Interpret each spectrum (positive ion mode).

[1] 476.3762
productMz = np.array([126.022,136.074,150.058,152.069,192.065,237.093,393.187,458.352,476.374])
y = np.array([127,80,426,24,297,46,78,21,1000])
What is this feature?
Ranked ion formulas (unconfirmed): C26H54NO4S+, score 0.47. Elutes at 4.3 min.

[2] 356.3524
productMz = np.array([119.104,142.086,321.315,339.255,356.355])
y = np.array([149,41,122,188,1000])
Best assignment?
Composition C22H46NO2+; not identified further. Elutes at 4.4 min.

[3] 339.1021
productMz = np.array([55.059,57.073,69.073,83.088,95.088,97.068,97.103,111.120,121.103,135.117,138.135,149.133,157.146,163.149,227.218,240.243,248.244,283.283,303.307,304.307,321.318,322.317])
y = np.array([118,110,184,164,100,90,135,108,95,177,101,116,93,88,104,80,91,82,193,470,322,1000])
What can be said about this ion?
By mass alone: 163.149 C12H19+, 149.133 C11H17+, 135.117 C10H15+. Elutes at 4.5 min.

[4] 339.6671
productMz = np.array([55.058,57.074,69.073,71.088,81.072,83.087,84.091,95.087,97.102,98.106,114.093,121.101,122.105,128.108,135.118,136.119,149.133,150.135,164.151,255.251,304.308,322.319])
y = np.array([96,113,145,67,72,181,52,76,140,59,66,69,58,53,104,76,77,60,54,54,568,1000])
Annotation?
By mass alone: 135.118 C10H15+, 121.101 C9H13+. Elutes at 4.5 min.

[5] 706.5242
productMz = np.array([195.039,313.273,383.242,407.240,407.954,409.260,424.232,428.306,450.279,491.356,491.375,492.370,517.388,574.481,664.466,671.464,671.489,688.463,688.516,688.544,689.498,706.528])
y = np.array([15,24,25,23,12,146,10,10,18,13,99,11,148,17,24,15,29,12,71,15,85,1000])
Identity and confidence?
Precursor loses NH3 to 689.498, H2O to 688.516, H2O + NH3 to 671.489, C5H8O4 to 574.481. Elutes at 4.6 min.

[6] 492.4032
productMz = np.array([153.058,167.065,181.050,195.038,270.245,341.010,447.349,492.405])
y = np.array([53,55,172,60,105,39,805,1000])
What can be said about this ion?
Composition C28H55NNaO4+; not identified further. This ion alone may not settle the call. Elutes at 4.7 min.

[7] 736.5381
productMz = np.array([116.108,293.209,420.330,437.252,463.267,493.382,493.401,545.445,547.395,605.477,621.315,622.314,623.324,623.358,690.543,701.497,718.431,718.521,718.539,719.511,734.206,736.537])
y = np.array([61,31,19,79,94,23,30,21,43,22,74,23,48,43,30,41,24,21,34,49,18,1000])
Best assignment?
Precursor loses NH3 to 719.511. Elutes at 4.7 min.

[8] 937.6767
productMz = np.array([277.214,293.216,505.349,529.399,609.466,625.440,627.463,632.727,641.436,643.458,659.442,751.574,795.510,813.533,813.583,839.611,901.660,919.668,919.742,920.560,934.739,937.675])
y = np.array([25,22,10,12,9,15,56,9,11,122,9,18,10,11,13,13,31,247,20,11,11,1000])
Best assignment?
Precursor loses H2O to 919.668, 2 H2O to 901.660. Elutes at 4.8 min.

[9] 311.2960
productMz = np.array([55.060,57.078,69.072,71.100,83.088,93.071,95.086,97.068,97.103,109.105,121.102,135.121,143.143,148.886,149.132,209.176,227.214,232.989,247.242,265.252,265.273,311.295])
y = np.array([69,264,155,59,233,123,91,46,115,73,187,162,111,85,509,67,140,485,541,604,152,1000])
ann = ["","","","","","C7H9+","C7H11+","","","","C9H13+","","C9H19O+","","C11H17+","","","","C18H31+ (C2H8O2 lost)","C18H33O+ (C2H6O lost)","","C20H39O2+ (precursor)"]
Best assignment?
A weak lead: FA 18:1 ethyl ester, C20H38O2, [M+H]+. Confidence 0.70. Elutes at 5.3 min.

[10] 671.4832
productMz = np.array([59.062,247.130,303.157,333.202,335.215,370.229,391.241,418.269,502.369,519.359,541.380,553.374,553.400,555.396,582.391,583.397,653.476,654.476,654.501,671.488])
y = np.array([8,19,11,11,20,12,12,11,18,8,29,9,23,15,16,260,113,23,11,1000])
ann = ["","C13H20NaO3+","C16H24NaO4+","","","","","","","","","","","","","C34H56NaO6+ (C5H12O lost)","C39H66NaO6+ (H2O lost)","","","C39H68NaO7+ (precursor)"]
Identity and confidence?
Best ion formula, uncertain: C39H68NaO7+. Confidence 0.65. Elutes at 5.3 min.

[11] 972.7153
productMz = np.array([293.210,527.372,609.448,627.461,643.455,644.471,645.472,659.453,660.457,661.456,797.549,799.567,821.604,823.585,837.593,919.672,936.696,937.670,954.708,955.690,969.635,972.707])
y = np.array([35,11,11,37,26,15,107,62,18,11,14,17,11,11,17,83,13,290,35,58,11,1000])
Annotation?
Precursor loses NH3 to 955.690, H2O to 954.708. Elutes at 5.3 min.

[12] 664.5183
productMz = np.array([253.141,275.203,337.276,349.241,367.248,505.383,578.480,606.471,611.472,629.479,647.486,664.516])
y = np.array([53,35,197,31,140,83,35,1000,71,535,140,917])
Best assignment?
Ranked ion formulas (unconfirmed): C39H70NO7+, score 0.11. Elutes at 5.4 min.

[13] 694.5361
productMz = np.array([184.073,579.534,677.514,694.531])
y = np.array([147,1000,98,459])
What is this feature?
Best ion formula, uncertain: C37H77NO8P+. Elutes at 5.4 min.

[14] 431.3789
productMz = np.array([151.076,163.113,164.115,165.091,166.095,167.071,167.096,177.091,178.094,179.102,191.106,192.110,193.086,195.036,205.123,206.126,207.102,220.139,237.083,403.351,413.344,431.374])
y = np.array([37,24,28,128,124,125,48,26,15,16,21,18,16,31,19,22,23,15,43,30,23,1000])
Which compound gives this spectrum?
By mass alone: 163.113 C11H15O+. Elutes at 5.4 min.

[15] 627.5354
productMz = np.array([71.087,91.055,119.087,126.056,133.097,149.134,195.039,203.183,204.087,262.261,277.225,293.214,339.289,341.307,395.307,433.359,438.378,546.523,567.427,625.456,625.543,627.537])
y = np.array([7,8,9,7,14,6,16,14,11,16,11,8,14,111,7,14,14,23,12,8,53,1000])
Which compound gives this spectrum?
Best ion formula, uncertain: C41H71O4+. This scan alone may not settle the call. Elutes at 5.6 min.

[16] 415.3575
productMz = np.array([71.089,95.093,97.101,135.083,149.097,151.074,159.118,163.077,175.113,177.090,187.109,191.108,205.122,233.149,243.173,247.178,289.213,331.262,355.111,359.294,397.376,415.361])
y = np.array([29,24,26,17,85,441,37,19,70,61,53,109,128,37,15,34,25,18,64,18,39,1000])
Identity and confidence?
By mass alone: 159.118 C12H15+, 149.097 C10H13O+, 97.101 C7H13+. Elutes at 5.6 min.

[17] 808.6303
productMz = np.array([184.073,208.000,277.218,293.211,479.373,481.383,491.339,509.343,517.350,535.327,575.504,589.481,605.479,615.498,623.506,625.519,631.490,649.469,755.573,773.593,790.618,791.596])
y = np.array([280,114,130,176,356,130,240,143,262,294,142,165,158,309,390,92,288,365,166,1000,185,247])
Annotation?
Precursor loses H2O to 790.618, H2O + NH3 to 773.593. Elutes at 5.7 min.

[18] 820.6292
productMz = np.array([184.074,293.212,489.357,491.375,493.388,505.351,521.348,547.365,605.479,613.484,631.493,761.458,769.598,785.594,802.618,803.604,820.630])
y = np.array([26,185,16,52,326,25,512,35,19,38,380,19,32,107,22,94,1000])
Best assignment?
Precursor loses NH3 to 803.604, H2O + NH3 to 785.594. Elutes at 6.1 min.

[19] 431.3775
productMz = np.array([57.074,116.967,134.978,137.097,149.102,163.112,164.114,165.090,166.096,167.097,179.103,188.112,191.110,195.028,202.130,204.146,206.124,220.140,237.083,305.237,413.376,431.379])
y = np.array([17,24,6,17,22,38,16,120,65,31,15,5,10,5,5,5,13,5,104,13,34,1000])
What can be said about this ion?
By mass alone: 163.112 C11H15O+, 137.097 C9H13O+. Elutes at 6.2 min.

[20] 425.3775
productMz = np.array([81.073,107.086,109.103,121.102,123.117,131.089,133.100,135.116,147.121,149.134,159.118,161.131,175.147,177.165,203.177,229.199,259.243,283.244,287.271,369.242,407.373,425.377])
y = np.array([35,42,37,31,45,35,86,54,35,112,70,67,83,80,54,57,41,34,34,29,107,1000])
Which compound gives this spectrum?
Composition C30H49O+; not identified further. Elutes at 6.3 min.

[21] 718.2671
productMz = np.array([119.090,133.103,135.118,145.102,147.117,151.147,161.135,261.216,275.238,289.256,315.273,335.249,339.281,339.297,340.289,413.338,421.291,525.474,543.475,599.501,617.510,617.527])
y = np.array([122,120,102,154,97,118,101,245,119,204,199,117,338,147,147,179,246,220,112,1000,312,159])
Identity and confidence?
By mass alone: 147.117 C11H15+, 145.102 C11H13+, 135.118 C10H15+. Elutes at 7.3 min.

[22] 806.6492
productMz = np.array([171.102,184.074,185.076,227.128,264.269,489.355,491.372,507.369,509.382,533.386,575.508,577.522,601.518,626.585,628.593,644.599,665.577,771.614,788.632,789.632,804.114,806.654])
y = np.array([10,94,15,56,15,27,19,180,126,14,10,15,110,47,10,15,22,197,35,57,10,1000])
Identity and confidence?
Precursor loses H2O + NH3 to 771.614, C6H12O6 to 626.585. Elutes at 7.4 min.

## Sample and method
Source given for the study: Homo sapiens/Rattus norvegicus
Method: QTOF positive mode
Data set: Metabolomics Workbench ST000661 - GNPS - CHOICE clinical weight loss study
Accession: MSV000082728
